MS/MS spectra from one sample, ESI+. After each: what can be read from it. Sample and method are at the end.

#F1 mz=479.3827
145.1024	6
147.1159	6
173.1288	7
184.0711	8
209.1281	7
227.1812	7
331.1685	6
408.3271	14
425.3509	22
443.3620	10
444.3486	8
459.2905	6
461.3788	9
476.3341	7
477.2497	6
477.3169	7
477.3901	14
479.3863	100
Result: Losses from the precursor: 2 H2O to 443.3620, 3 H2O to 425.3509. Fragments with one fitting formula: 173.1288 C8H17N2O2+. Retention 249 s.

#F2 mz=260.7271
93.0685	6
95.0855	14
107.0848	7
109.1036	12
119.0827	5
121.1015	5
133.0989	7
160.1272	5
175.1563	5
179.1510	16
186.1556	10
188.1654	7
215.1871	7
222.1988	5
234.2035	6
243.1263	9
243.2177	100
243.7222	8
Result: Unknown. Retention 250 s.

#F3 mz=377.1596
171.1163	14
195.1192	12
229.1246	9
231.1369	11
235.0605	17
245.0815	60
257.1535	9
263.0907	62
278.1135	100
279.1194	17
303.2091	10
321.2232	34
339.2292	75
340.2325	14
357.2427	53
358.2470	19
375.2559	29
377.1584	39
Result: Ion formula probably C20H25O7+. Retention 256 s.

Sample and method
Organism: Mus musculus
Instrument: Bruker impact HD (Q-TOF)
Material: cecum
Time: embryonic day 17.5
Project: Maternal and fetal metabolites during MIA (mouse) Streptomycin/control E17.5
